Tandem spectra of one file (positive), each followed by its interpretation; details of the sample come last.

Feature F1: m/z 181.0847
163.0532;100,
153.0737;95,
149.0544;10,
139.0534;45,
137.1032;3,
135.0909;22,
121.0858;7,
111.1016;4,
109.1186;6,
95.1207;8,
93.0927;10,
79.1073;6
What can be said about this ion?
Ion formula probably C10H13O3+. A better scan would help confirm this. Some main peaks are unassigned, so the spectrum may be mixed. Retention time: 11.2 min.

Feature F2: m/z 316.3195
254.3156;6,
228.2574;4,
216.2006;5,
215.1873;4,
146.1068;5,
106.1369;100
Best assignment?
Ion formula probably C19H42NO2+. A better scan would help confirm this. Some main peaks are unassigned, so the spectrum may be mixed. Retention time: 11.3 min.

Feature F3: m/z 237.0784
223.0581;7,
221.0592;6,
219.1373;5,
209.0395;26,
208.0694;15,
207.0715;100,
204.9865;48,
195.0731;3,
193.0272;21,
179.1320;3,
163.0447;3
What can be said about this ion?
Reads as siloxane background ion. A better scan would help confirm this. (p = 0.93). Retention time: 11.5 min.

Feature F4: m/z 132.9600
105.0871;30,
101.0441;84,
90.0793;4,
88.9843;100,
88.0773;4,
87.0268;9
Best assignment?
Reads as inorganic or metal-containing ion. A better scan would help confirm this. (p = 0.78). Retention time: 11.5 min.

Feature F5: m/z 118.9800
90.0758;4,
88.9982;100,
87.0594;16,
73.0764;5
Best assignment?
Reads as inorganic or metal-containing ion. A better scan would help confirm this. (p = 0.78). Retention time: 11.5 min.

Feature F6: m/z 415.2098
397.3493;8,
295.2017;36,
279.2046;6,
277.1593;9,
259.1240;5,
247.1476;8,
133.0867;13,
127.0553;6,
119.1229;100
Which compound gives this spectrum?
Ion formula probably C24H31O6+. A better scan would help confirm this. Some main peaks are unassigned, so the spectrum may be mixed. Retention time: 11.5 min.

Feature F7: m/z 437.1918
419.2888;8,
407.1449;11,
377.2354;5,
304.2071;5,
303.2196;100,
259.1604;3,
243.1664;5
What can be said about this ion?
Ion formula probably C24H30NaO6+. Another ion of the same compound would help confirm this. Some main peaks are unassigned, so the spectrum may be mixed. Retention time: 11.5 min.

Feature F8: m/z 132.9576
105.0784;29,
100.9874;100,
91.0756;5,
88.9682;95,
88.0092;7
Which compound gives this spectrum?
Reads as inorganic or metal-containing ion. (p = 0.80). Retention time: 11.6 min.

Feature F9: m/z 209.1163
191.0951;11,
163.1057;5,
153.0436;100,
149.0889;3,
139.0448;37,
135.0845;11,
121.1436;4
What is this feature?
Ion formula probably C12H17O3+. A better scan would help confirm this. Some main peaks are unassigned, so the spectrum may be mixed. Retention time: 11.7 min.

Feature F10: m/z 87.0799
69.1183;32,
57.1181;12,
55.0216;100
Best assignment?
Ion formula probably C5H11O+. A better scan would help confirm this. Some main peaks are unassigned, so the spectrum may be mixed. Retention time: 11.8 min.

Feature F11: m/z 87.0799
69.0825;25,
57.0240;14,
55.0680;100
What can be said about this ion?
Ion formula probably C5H11O+. A better scan would help confirm this. Some main peaks are unassigned, so the spectrum may be mixed. Retention time: 11.8 min.

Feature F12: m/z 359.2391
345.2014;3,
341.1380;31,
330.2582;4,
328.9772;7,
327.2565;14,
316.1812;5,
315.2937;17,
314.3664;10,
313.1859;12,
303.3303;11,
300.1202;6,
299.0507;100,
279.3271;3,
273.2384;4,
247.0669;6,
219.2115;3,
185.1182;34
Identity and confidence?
Reads as siloxane background ion. A better scan would help confirm this. (p = 0.93). Retention time: 11.9 min.

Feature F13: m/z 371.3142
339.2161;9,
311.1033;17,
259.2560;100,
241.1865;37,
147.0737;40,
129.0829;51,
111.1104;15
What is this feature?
Ion formula probably C22H43O4+. A better scan would help confirm this. Some main peaks are unassigned, so the spectrum may be mixed. Retention time: 11.9 min.

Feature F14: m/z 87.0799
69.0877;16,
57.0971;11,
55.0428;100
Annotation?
Ion formula probably C5H11O+. A better scan would help confirm this. Some main peaks are unassigned, so the spectrum may be mixed. Retention time: 11.9 min.

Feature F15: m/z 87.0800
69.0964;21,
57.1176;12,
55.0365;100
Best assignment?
The ion is C5H11O+. A better scan would help confirm this. Some main peaks are unassigned, so the spectrum may be mixed. Retention time: 11.9 min.

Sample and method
Species: Homo sapiens
Mass spectrometer: LTQ Orbitrap Velos (Thermo Scientific)
Run details: material: maternal plasma
Study: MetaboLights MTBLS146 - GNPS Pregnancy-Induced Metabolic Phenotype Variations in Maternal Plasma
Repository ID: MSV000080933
